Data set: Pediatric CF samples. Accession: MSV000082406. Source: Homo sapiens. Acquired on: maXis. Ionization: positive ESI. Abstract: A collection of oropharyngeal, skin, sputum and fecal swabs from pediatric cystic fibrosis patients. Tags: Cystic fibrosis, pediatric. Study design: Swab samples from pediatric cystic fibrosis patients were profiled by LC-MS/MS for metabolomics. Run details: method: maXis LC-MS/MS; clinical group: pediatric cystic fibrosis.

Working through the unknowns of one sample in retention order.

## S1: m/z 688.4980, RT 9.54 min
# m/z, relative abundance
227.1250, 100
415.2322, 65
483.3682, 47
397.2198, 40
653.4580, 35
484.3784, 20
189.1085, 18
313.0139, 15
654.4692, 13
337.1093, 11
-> Composition C37H70NO10+; not identified further. This scan alone may not settle the call.

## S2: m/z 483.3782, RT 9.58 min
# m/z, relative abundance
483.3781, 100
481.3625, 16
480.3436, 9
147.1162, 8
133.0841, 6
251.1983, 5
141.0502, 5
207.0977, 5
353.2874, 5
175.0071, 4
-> Tentative composition C30H52NaO3+. This scan alone may not settle the call.

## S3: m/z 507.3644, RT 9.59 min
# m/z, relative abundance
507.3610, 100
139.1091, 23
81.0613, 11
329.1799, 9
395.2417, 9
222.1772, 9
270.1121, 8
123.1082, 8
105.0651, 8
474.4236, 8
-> Tentative composition C28H52NaO6+.

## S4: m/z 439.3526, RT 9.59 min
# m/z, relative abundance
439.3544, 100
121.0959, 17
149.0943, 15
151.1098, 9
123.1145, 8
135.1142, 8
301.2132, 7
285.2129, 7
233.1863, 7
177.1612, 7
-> Unknown.

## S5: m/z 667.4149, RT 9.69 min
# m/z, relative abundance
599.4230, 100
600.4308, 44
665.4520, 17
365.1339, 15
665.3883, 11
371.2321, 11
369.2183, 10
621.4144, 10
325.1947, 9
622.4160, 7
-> Tentative composition C38H60NaO8+. This scan alone may not settle the call.

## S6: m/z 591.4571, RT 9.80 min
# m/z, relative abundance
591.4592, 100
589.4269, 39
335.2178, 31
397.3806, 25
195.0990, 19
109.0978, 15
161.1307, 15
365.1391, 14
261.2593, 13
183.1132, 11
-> Tentative composition C34H64NaO6+.

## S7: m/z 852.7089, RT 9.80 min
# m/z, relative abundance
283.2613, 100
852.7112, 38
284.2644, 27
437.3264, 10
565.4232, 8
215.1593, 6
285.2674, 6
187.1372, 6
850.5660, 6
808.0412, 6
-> Tentative composition C54H94NO6+.
Peak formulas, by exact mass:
283.2613 = C18H35O2+
437.3264 = C26H45O5+
565.4232 = C37H57O4+
852.7112 = C54H94NO6+ (precursor)

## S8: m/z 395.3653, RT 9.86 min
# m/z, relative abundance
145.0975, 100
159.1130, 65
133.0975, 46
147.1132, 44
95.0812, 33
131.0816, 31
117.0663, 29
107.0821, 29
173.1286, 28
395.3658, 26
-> Composition C29H47+; not identified further. This scan alone may not settle the call. Much of the strong signal is not assigned to this ion.

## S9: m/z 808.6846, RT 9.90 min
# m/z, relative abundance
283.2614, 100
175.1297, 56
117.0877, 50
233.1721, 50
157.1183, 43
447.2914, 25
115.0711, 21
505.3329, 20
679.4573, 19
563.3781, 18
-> Tentative composition C45H94NO10+. This scan alone may not settle the call. Much of the strong signal is not assigned to this ion.

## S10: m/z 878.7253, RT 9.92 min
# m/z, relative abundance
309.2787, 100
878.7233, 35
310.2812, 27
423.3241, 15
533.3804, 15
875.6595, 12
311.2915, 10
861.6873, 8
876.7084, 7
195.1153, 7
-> No annotation.

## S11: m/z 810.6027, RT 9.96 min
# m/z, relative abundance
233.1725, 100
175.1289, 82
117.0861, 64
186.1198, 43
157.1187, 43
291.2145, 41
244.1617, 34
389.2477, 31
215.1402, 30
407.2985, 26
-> Tentative composition C46H85NO8P+. This scan alone may not settle the call.

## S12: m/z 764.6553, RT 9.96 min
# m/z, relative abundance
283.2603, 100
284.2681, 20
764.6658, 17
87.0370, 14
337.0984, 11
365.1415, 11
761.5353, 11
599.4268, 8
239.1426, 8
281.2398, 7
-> Tentative composition C43H90NO9+. This scan alone may not settle the call. Much of the strong signal is not assigned to this ion.

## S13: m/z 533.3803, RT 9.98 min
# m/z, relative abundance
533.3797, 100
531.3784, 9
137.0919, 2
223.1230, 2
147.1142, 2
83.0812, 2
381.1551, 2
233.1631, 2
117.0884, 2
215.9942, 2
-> Tentative composition C30H54NaO6+. This ion alone may not settle the call.

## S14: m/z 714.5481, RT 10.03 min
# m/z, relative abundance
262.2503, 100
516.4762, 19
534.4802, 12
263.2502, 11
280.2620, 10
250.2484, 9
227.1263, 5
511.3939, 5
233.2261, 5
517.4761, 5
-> Composition C40H76NO9+; not identified further. This scan alone may not settle the call. Much of the strong signal is not assigned to this ion.

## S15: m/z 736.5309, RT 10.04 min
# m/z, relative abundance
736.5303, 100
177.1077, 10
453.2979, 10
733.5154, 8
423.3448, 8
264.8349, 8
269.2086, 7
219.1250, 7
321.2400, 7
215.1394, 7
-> Composition C40H75NNaO9+; not identified further. This ion alone may not settle the call.

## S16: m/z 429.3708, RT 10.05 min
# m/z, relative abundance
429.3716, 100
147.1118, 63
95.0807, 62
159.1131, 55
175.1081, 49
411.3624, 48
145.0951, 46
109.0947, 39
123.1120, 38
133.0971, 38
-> Composition C29H49O2+; not identified further. Much of the strong signal is not assigned to this ion.

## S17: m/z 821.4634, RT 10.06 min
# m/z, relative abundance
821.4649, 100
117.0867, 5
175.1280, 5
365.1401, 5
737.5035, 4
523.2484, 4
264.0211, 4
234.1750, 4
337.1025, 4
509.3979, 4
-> Tentative composition C42H70NaO14+. This scan alone may not settle the call.

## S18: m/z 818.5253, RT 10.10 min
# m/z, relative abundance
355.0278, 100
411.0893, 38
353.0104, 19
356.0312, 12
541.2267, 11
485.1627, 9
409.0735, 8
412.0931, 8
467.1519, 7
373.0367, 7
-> Tentative composition C42H76NO14+. This ion alone may not settle the call.
Peak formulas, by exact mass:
355.0278 = C14H11O11+
409.0735 = C18H17O11+
411.0893 = C18H19O11+

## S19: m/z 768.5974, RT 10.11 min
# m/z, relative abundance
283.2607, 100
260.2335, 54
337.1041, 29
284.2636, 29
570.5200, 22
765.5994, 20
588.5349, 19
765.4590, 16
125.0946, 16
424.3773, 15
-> Tentative composition C44H82NO9+. This scan alone may not settle the call.

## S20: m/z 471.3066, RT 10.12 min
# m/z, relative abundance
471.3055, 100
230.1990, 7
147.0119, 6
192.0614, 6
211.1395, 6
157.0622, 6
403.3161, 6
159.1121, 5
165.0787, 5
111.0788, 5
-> Composition C27H44NaO5+; not identified further. This ion alone may not settle the call.

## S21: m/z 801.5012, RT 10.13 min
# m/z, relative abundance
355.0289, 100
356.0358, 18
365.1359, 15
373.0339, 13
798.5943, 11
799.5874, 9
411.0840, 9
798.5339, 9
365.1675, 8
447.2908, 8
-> Tentative composition C42H73O14+. This scan alone may not settle the call.
Peak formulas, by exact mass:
355.0289 = C14H11O11+
356.0358 = C14H12O11+•
365.1359 = C22H21O5+

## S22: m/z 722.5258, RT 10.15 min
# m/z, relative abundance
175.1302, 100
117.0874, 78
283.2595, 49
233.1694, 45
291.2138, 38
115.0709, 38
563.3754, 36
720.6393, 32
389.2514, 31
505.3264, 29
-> Unknown.

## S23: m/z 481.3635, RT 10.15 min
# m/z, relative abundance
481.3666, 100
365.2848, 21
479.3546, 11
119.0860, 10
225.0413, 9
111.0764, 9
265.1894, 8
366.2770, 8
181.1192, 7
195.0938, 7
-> Small ions: 119.0860 C9H11+.

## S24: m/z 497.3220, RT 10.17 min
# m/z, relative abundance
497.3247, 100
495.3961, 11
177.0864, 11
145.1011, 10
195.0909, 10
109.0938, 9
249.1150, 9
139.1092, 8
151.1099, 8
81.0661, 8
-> Composition C29H46NaO5+; not identified further. This ion alone may not settle the call.

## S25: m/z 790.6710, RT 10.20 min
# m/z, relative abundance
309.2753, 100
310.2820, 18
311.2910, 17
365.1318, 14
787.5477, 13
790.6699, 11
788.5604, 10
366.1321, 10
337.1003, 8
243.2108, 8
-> Tentative composition C45H92NO9+. This scan alone may not settle the call. Much of the strong signal is not assigned to this ion.

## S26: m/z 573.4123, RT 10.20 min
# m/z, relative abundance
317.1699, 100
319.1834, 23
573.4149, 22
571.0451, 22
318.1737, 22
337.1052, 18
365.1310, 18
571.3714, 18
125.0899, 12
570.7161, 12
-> Tentative composition C33H58NaO6+. This scan alone may not settle the call. Much of the strong signal is not assigned to this ion.

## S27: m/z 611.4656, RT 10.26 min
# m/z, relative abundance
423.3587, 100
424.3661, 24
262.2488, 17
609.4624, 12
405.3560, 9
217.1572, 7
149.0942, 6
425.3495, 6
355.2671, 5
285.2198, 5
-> Tentative composition C39H63O5+. This scan alone may not settle the call.
Peak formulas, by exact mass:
217.1572 = C15H21O+
285.2198 = C20H29O+
405.3560 = C23H49O5+
423.3587 = C30H47O+

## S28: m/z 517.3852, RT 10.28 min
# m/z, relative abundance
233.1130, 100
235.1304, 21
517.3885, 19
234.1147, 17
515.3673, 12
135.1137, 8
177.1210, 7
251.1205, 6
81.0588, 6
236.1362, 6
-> Tentative composition C30H54NaO5+. This ion alone may not settle the call.
Peak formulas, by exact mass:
233.1130 = C12H18NaO3+
235.1304 = C12H20NaO3+
517.3885 = C30H54NaO5+ (precursor)

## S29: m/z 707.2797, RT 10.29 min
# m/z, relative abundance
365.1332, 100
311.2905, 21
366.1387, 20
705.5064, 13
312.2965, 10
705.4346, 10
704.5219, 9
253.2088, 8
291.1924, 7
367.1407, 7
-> Tentative composition C40H44NaO10+.
Peak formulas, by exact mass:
291.1924 = C16H28NaO3+

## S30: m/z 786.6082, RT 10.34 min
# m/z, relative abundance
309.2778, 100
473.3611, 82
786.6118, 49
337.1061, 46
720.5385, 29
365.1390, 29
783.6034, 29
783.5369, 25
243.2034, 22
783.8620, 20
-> Tentative composition C43H85N3O7P+. This scan alone may not settle the call.

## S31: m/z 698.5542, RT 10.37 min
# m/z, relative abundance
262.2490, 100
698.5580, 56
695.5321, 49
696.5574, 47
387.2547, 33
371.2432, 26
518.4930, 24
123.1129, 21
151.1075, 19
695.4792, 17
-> Composition C40H76NO8+; not identified further. This scan alone may not settle the call.

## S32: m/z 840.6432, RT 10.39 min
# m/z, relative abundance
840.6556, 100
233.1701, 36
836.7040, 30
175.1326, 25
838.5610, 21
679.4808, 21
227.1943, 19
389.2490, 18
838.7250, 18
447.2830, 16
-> Tentative composition C44H90NO13+. This scan alone may not settle the call.

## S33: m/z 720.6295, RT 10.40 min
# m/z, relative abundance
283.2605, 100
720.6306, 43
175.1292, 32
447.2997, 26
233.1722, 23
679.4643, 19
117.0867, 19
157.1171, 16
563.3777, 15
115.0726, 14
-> Tentative composition C41H86NO8+. This scan alone may not settle the call. Much of the strong signal is not assigned to this ion.

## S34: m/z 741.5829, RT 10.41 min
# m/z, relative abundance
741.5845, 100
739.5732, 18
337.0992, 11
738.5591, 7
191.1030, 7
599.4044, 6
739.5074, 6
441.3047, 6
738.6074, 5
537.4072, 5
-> Tentative composition C40H83N2NaO6P+. This ion alone may not settle the call.
